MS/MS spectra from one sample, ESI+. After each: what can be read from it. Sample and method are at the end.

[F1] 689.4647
107.0856, 509 [C8H11+]
109.0649, 129 [C7H9O+]
109.1014, 351 [C8H13+]
111.0805, 136 [C7H11O+]
119.0859, 122 [C9H11+]
121.1013, 138 [C9H13+]
123.0805, 359 [C8H11O+]
125.0963, 999 [C8H13O+]
127.1118, 223 [C8H15O+]
133.1014, 137 [C10H13+]
135.0806, 184 [C9H11O+]
135.1170, 148 [C10H15+]
137.0964, 207 [C9H13O+]
149.0964, 806 [C10H13O+]
151.1118, 131 [C10H15O+]
153.0912, 143 [C9H13O2+]
159.1171, 155 [C12H15+]
161.1328, 136 [C12H17+]
165.0910, 104 [C10H13O2+]
167.1068, 235 [C10H15O2+]
177.1272, 122 [C12H17O+]
181.1226, 148 [C11H17O2+]
205.1226, 126 [C13H17O2+]
207.1381, 189 [C13H19O2+]
229.1588, 106 [C16H21O+]
247.1697, 336 [C16H23O2+]
263.1643, 187 [C16H23O3+]
265.1802, 259 [C16H25O3+]
313.2166, 125 [C21H29O2+]
331.2272, 283 [C21H31O3+]
389.2697, 128 [C24H37O4+]
621.4161, 131 [C39H57O6+ loss of CH8O3]
639.4260, 233 [C39H59O7+ loss of CH6O2]
657.4350, 183 [C39H61O8+ loss of CH4O]
671.4136, 410
672.4174, 135
Best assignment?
Best ion formula, uncertain: C40H65O9+. It comes off at 8.2 min.
Structure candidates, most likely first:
- Nigericin, COC1CC(CC2CCC(C)C(C(C)C(=O)O)O2)OC2(OC(C)(C3CCC(C)(C4OC(C5OC(O)(CO)C(C)CC5C)CC4C)O3)CC2C)C1C as [M+H-2H2O]+ (20%)
- COC1CC(CC2CCC(C)C(C(C)C(=O)O)O2)OC2(OC(C)(C3CCC(C)(C4OC(C5OC(C=O)C(C)CC5C)CC4C)O3)CC2C)C1C as [M+H-H2O]+ (7%)
- Abierixin, COC1CC(CC(O)CCC(C)C=C(C)C(=O)O)OC2(OC(C)(C3CCC(C)(C4OC(C5OC(O)(CO)C(C)CC5C)CC4C)O3)CC2C)C1C as [M+H-2H2O]+ (6%)
- not listed (67%)

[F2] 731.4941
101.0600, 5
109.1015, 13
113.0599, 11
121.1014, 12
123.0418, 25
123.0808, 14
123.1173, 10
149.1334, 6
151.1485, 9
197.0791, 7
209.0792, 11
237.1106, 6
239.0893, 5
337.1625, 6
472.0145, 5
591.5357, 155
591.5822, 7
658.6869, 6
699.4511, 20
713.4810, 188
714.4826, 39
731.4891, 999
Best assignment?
Low-mass fragments fit 151.1485 C11H19+, 123.1173 C9H15+, 123.0808 C8H11O+, 121.1014 C9H13+, 113.0599 C6H9O2+, 109.1015 C8H13+. Formula candidates: C38H68N4NaO8+ 0.10. It comes off at 8.2 min.

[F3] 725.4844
107.0856, 376 [C8H11+]
109.1013, 194 [C8H13+]
123.0805, 166 [C8H11O+]
125.0962, 999 [C8H13O+]
127.1118, 105 [C8H15O+]
137.0962, 214 [C9H13O+]
143.1068, 96 [C8H15O2+]
149.0963, 430 [C10H13O+]
153.0912, 105 [C9H13O2+]
159.1170, 128 [C12H15+]
161.1326, 100 [C12H17+]
167.1069, 302 [C10H15O2+]
177.1275, 127 [C12H17O+]
181.1225, 99 [C11H17O2+]
205.1224, 134 [C13H17O2+]
207.1381, 156 [C13H19O2+]
223.1331, 139 [C13H19O3+]
235.1694, 121 [C15H23O2+]
247.1695, 410 [C16H23O2+]
263.1644, 250 [C16H23O3+]
265.1801, 726 [C16H25O3+]
275.2008, 104 [C18H27O2+]
303.1958, 103 [C19H27O3+]
313.2167, 99 [C21H29O2+]
319.2271, 104 [C20H31O3+]
321.2063, 187 [C19H29O4+]
331.2270, 194 [C21H31O3+]
387.2534, 99 [C24H35O4+]
389.2685, 105 [C24H37O4+]
461.3311, 123
479.3162, 202
497.3271, 160
515.3371, 115
621.4156, 146 [C39H57O6+ loss of CH12O5]
639.4264, 297 [C39H59O7+ loss of CH10O4]
657.4368, 438 [C39H61O8+ loss of CH8O3]
What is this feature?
[M+H]+ of C40H68O11; a weak lead is Nigericin, COC1CC(CC2CCC(C)C(C(C)C(=O)O)O2)OC2(OC(C)(C3CCC(C)(C4OC(C5OC(O)(CO)C(C)CC5C)CC4C)O3)CC2C)C1C or something close to it. It comes off at 8.2 min.
Structure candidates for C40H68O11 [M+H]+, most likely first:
- Nigericin, COC1CC(CC2CCC(C)C(C(C)C(=O)O)O2)OC2(OC(C)(C3CCC(C)(C4OC(C5OC(O)(CO)C(C)CC5C)CC4C)O3)CC2C)C1C (19%)
- Abierixin, COC1CC(CC(O)CCC(C)C=C(C)C(=O)O)OC2(OC(C)(C3CCC(C)(C4OC(C5OC(O)(CO)C(C)CC5C)CC4C)O3)CC2C)C1C (13%)
- CC1CC(C)C(O)(CO)OC1C1CC(C)C(C2(C)CCC(C3(C)CC(C)C4(OC(CC5CCC(C)C(C(C)C(=O)O)O5)CC(CO)C4C)O3)O2)O1 (4%)
- not listed (64%)

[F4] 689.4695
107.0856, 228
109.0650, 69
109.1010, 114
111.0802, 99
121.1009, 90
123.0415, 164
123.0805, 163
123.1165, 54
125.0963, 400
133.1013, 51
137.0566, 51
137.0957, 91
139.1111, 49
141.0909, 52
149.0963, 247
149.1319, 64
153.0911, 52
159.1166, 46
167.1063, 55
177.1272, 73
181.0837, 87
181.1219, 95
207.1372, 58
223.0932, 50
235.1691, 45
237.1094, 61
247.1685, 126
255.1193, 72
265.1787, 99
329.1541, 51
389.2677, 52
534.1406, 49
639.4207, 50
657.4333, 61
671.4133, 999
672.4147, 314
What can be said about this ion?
Low-mass fragments fit 149.1319 C11H17+, 149.0963 C10H13O+, 133.1013 C10H13+, 125.0963 C8H13O+, 123.1165 C9H15+, 121.1009 C9H13+, 109.1010 C8H13+, 109.0650 C7H9O+, 107.0856 C8H11+. It comes off at 8.2 min.

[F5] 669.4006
105.0701, 169 [C8H9+]
107.0857, 569 [C8H11+]
109.1014, 748 [C8H13+]
111.0806, 218 [C7H11O+]
119.0858, 269 [C9H11+]
121.1013, 516 [C9H13+]
123.0418, 125
123.0806, 161 [C8H11O+]
123.1171, 189 [C9H15+]
125.0962, 129 [C8H13O+]
133.1012, 194 [C10H13+]
135.0806, 145 [C9H11O+]
135.1168, 197 [C10H15+]
145.1014, 226 [C11H13+]
147.0808, 142 [C10H11O+]
147.1171, 173 [C11H15+]
149.1327, 999 [C11H17+]
153.1274, 155 [C10H17O+]
157.1013, 259 [C12H13+]
159.1171, 300 [C12H15+]
165.1276, 144 [C11H17O+]
167.1432, 558 [C11H19O+]
171.1170, 197 [C13H15+]
173.1324, 141 [C13H17+]
177.1639, 309 [C13H21+]
185.1328, 169 [C14H17+]
187.1119, 191 [C13H15O+]
195.1745, 123 [C13H23O+]
197.1327, 237 [C15H17+]
213.1274, 155 [C15H17O+]
225.1276, 129 [C16H17O+]
237.1642, 139 [C18H21+]
243.1384, 127 [C16H19O2+]
265.1589, 301 [C19H21O+]
281.1363, 135
283.1696, 293 [C19H23O2+]
Identity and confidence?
Best ion formula, uncertain: C39H57O9+. It comes off at 8.2 min.

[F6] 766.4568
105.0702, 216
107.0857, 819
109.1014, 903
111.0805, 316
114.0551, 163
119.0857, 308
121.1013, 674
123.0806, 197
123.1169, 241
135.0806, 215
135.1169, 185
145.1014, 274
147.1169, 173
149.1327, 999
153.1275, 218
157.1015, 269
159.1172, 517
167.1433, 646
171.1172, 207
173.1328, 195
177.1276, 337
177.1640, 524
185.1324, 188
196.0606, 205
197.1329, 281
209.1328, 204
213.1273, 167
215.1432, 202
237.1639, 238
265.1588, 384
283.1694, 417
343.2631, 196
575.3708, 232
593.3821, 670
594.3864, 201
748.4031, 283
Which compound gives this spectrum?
Low-mass fragments fit 173.1328 C13H17+, 171.1172 C13H15+, 167.1433 C11H19O+, 159.1172 C12H15+, 157.1015 C12H13+, 149.1327 C11H17+, 147.1169 C11H15+, 145.1014 C11H13+, 135.1169 C10H15+, 135.0806 C9H11O+, 123.1169 C9H15+, 123.0806 C8H11O+, 121.1013 C9H13+, 119.0857 C9H11+, 114.0551 C5H8NO2+, 109.1014 C8H13+, 107.0857 C8H11+, 105.0702 C8H9+. It comes off at 8.3 min.

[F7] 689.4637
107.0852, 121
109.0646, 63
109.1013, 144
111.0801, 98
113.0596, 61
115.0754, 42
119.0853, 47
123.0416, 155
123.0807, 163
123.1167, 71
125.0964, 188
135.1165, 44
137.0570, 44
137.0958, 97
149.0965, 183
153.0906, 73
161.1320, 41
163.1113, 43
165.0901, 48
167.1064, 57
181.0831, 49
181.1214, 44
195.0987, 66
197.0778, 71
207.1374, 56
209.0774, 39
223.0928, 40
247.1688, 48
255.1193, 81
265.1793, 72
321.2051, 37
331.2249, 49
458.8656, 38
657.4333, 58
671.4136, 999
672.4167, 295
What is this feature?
Best ion formula, uncertain: C40H65O9+. Another ion of the same compound would help confirm this. It comes off at 8.2 min.

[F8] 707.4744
107.0857, 428 [C8H11+]
109.0650, 133 [C7H9O+]
109.1013, 235 [C8H13+]
119.0857, 104 [C9H11+]
121.1013, 162 [C9H13+]
123.0805, 248 [C8H11O+]
125.0963, 956 [C8H13O+]
133.1013, 127 [C10H13+]
135.0806, 130 [C9H11O+]
137.0963, 232 [C9H13O+]
143.1069, 125 [C8H15O2+]
149.0963, 475 [C10H13O+]
149.1326, 93 [C11H17+]
151.1120, 122 [C10H15O+]
153.0912, 174 [C9H13O2+]
159.1171, 172 [C12H15+]
161.1327, 109 [C12H17+]
167.1069, 626 [C10H15O2+]
177.1276, 189 [C12H17O+]
181.1225, 109 [C11H17O2+]
205.1224, 131 [C13H17O2+]
207.1383, 138 [C13H19O2+]
223.1333, 109 [C13H19O3+]
247.1696, 324 [C16H23O2+]
263.1647, 172 [C16H23O3+]
265.1802, 999 [C16H25O3+]
266.1837, 102
303.1957, 98 [C19H27O3+]
321.2061, 123 [C19H29O4+]
331.2269, 123 [C21H31O3+]
369.2432, 101 [C24H33O3+]
479.3166, 103
565.5196, 123
566.5235, 108
639.4254, 93 [C39H59O7+ loss of CH8O3]
657.4378, 147 [C39H61O8+ loss of CH6O2]
Identity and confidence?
Composition C40H67O10+; not identified further. It comes off at 8.2 min.
Structure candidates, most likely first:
- Nigericin, COC1CC(CC2CCC(C)C(C(C)C(=O)O)O2)OC2(OC(C)(C3CCC(C)(C4OC(C5OC(O)(CO)C(C)CC5C)CC4C)O3)CC2C)C1C as [M+H-H2O]+ (20%)
- COC1CC(CC2CCC(C)C(C(C)C(=O)O)O2)OC2(OC(C)(C3CCC(C)(C4OC(C5OC(C=O)C(C)CC5C)CC4C)O3)CC2C)C1C as [M+H]+ (8%)
- Abierixin, COC1CC(CC(O)CCC(C)C=C(C)C(=O)O)OC2(OC(C)(C3CCC(C)(C4OC(C5OC(O)(CO)C(C)CC5C)CC4C)O3)CC2C)C1C as [M+H-H2O]+ (6%)
- not listed (66%)

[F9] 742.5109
107.0856, 160 [C8H11+]
109.1013, 95 [C8H13+]
123.0806, 70 [C8H11O+]
125.0962, 460 [C8H13O+]
137.0962, 124 [C9H13O+]
149.0963, 185 [C10H13O+]
167.1069, 157 [C10H15O2+]
177.1276, 70 [C12H17O+]
205.1225, 74 [C13H17O2+]
207.1382, 196 [C13H19O2+]
247.1695, 184 [C16H23O2+]
263.1645, 135 [C16H23O3+]
265.1801, 509 [C16H25O3+]
293.2115, 87 [C18H29O3+]
321.2064, 157 [C19H29O4+]
331.2272, 230 [C21H31O3+]
349.2377, 146 [C21H33O4+]
387.2535, 87 [C24H35O4+]
389.2688, 118 [C24H37O4+]
405.2639, 91 [C24H37O5+]
407.2792, 137 [C24H39O5+]
435.3115, 80 [C26H43O5+]
443.3163, 72
449.2900, 140 [C26H41O6+]
461.3281, 232 [C28H45O5+]
479.3156, 145
497.3266, 150
515.3372, 240
603.4058, 82
621.4156, 241
639.4265, 478 [C39H59O7+ loss of CH13NO4]
640.4296, 105
657.4370, 999 [C39H61O8+ loss of CH11NO3]
658.4406, 216
675.4476, 331 [C39H63O9+ loss of CH9NO2]
676.4515, 83
Identity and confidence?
Tentatively Nigericin, COC1CC(CC2CCC(C)C(C(C)C(=O)O)O2)OC2(OC(C)(C3CCC(C)(C4OC(C5OC(O)(CO)C(C)CC5C)CC4C)O3)CC2C)C1C (C40H68O11, [M+NH4]+). It comes off at 8.2 min.
Structure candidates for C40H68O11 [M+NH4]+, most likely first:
- Nigericin, COC1CC(CC2CCC(C)C(C(C)C(=O)O)O2)OC2(OC(C)(C3CCC(C)(C4OC(C5OC(O)(CO)C(C)CC5C)CC4C)O3)CC2C)C1C (53%)
- Abierixin, COC1CC(CC(O)CCC(C)C=C(C)C(=O)O)OC2(OC(C)(C3CCC(C)(C4OC(C5OC(O)(CO)C(C)CC5C)CC4C)O3)CC2C)C1C (14%)
- not listed (33%)

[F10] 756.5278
107.0857, 197 [C8H11+]
109.0648, 76 [C7H9O+]
109.1014, 97 [C8H13+]
123.0805, 129 [C8H11O+]
125.0962, 439 [C8H13O+]
137.0963, 139 [C9H13O+]
149.0963, 187 [C10H13O+]
167.1068, 160 [C10H15O2+]
207.1382, 217 [C13H19O2+]
219.1382, 71 [C14H19O2+]
247.1695, 218 [C16H23O2+]
263.1644, 137 [C16H23O3+]
265.1801, 568 [C16H25O3+]
279.1954, 88 [C17H27O3+]
293.2118, 78 [C18H29O3+]
331.2271, 211 [C21H31O3+]
335.2219, 127 [C20H31O4+]
349.2373, 122 [C21H33O4+]
389.2696, 99 [C24H37O4+]
407.2794, 156 [C24H39O5+]
435.3106, 81 [C26H43O5+]
443.3157, 86
461.3270, 214 [C28H45O5+]
463.3062, 131 [C27H43O6+]
487.3438, 86
493.3313, 162
511.3419, 174
529.3528, 188
617.4210, 107
635.4318, 196
653.4429, 461 [C40H61O7+ loss of CH13NO4]
654.4459, 110
671.4533, 999 [C40H63O8+ loss of CH11NO3]
672.4572, 227
689.4637, 288 [C40H65O9+ loss of CH9NO2]
690.4673, 91
Which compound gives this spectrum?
[M+NH4]+ of C41H70O11; a weak lead is COC1CC(CCC2CCC(C)C(C(C)C(=O)O)O2)OC2(OC(C)(C3CCC(C)(C4OC(C5OC(O)(CO)C(C)CC5C)CC4C)O3)CC2C)C1C or something close to it. It comes off at 8.2 min.

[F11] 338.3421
100.0759, 141 [C5H10NO+]
107.0856, 81 [C8H11+]
109.1012, 300 [C8H13+]
111.0807, 226 [C7H11O+]
111.1170, 249 [C8H15+]
114.0914, 142 [C6H12NO+]
121.1014, 270 [C9H13+]
123.0417, 136
123.0806, 140 [C8H11O+]
123.1169, 292 [C9H15+]
125.0212, 68
125.0963, 148 [C8H13O+]
125.1326, 111 [C9H17+]
128.1071, 185 [C7H14NO+]
135.1170, 330 [C10H15+]
137.0574, 79
137.1326, 78 [C10H17+]
139.1119, 137 [C9H15O+ loss of C13H29N]
142.1229, 126 [C8H16NO+ loss of C14H28]
149.1328, 340 [C11H17+ loss of C11H27NO]
151.1483, 80 [C11H19+ loss of C11H25NO]
153.1280, 69 [C10H17O+ loss of C12H27N]
163.1482, 130 [C12H19+ loss of C10H25NO]
177.1642, 108 [C13H21+ loss of C9H23NO]
179.1794, 69 [C13H23+ loss of C9H21NO]
191.1798, 155
209.0788, 534
223.0941, 104
247.2422, 85
265.1047, 65
279.1205, 67
297.1320, 175
303.3049, 557 [C22H39+ loss of H2O + NH3]
321.3157, 590 [C22H41O+ loss of NH3]
322.3181, 98
338.3419, 999 [C22H44NO+ (precursor)]
What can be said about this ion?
Tentatively the lipid FA 22:1 amide (C22H43NO, [M+H]+). It comes off at 8.3 min.

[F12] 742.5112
107.0857, 150 [C8H11+]
109.1013, 101 [C8H13+]
123.0805, 107 [C8H11O+]
125.0963, 454 [C8H13O+]
137.0963, 121 [C9H13O+]
149.0963, 183 [C10H13O+]
167.1069, 179 [C10H15O2+]
207.1382, 210 [C13H19O2+]
223.1331, 85 [C13H19O3+]
247.1695, 240 [C16H23O2+]
263.1644, 155 [C16H23O3+]
265.1802, 520 [C16H25O3+]
293.2115, 95 [C18H29O3+]
319.2271, 77 [C20H31O3+]
321.2065, 176 [C19H29O4+]
331.2272, 204 [C21H31O3+]
349.2377, 149 [C21H33O4+]
387.2534, 81 [C24H35O4+]
389.2690, 99 [C24H37O4+]
405.2635, 87 [C24H37O5+]
407.2792, 124 [C24H39O5+]
435.3113, 81 [C26H43O5+]
443.3163, 78
449.2901, 152 [C26H41O6+]
461.3280, 277 [C28H45O5+]
479.3153, 131
497.3268, 161
515.3376, 217
621.4161, 227
639.4265, 448 [C39H59O7+ loss of CH13NO4]
640.4300, 131
657.4372, 999 [C39H61O8+ loss of CH11NO3]
658.4406, 258
660.2922, 78
675.4481, 340 [C39H63O9+ loss of CH9NO2]
676.4515, 106
Best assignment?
Tentatively Nigericin, COC1CC(CC2CCC(C)C(C(C)C(=O)O)O2)OC2(OC(C)(C3CCC(C)(C4OC(C5OC(O)(CO)C(C)CC5C)CC4C)O3)CC2C)C1C (C40H68O11, [M+NH4]+). It comes off at 8.3 min.
Structure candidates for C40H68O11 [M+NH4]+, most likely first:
- Nigericin, COC1CC(CC2CCC(C)C(C(C)C(=O)O)O2)OC2(OC(C)(C3CCC(C)(C4OC(C5OC(O)(CO)C(C)CC5C)CC4C)O3)CC2C)C1C (53%)
- Abierixin, COC1CC(CC(O)CCC(C)C=C(C)C(=O)O)OC2(OC(C)(C3CCC(C)(C4OC(C5OC(O)(CO)C(C)CC5C)CC4C)O3)CC2C)C1C (14%)
- not listed (33%)

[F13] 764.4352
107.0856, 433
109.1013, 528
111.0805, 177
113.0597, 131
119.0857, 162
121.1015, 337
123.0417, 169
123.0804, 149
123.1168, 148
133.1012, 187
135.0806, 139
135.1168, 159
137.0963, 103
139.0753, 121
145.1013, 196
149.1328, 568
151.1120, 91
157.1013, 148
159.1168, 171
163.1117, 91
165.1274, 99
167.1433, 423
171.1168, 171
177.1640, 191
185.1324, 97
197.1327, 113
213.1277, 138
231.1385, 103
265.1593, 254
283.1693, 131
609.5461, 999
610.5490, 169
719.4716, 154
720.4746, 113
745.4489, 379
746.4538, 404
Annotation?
Low-mass fragments fit 171.1168 C13H15+, 167.1433 C11H19O+, 159.1168 C12H15+, 157.1013 C12H13+, 151.1120 C10H15O+, 149.1328 C11H17+, 145.1013 C11H13+, 137.0963 C9H13O+, 135.1168 C10H15+, 133.1012 C10H13+, 123.1168 C9H15+, 121.1015 C9H13+, 119.0857 C9H11+, 109.1013 C8H13+, 107.0856 C8H11+. It comes off at 8.2 min.

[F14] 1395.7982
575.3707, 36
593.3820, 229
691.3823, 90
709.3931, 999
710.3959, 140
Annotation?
Composition C78H116NaO20+; not identified further. Another ion of the same compound would help confirm this. Some main peaks are unassigned, so the spectrum may be mixed. It comes off at 8.3 min.

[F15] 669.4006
105.0700, 128 [C8H9+]
107.0856, 783 [C8H11+]
109.1013, 898 [C8H13+]
111.0806, 235 [C7H11O+]
119.0857, 296 [C9H11+]
121.1013, 556 [C9H13+]
123.1169, 213 [C9H15+]
125.0962, 137 [C8H13O+]
131.0856, 126 [C10H11+]
133.1014, 199 [C10H13+]
135.0806, 204 [C9H11O+]
135.1170, 171 [C10H15+]
143.0858, 125 [C11H11+]
145.1014, 245 [C11H13+]
147.1170, 150 [C11H15+]
149.1327, 999 [C11H17+]
153.1276, 182 [C10H17O+]
157.1014, 261 [C12H13+]
159.1171, 378 [C12H15+]
165.1275, 117 [C11H17O+]
167.1433, 621 [C11H19O+]
171.1170, 187 [C13H15+]
173.1327, 166 [C13H17+]
177.1277, 163 [C12H17O+]
177.1640, 349 [C13H21+]
183.1169, 109 [C14H15+]
185.1326, 173 [C14H17+]
187.1119, 119 [C13H15O+]
195.1745, 194 [C13H23O+]
197.1327, 223 [C15H17+]
209.1328, 199 [C16H17+]
213.1275, 113 [C15H17O+]
231.1382, 123 [C15H19O2+]
237.1642, 177 [C18H21+]
265.1591, 284 [C19H21O+]
283.1696, 433 [C19H23O2+]
Annotation?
Best ion formula, uncertain: C39H57O9+. It comes off at 8.3 min.

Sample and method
Sample origin: Streptomyces sp.
Acquired on: Q Exactive
Run details: extract: methanol; method: C18 reversed phase, positive mode DDA, Q Exactive; material: culture extract; time: 14 days; medium: ISP-2 agar
Title: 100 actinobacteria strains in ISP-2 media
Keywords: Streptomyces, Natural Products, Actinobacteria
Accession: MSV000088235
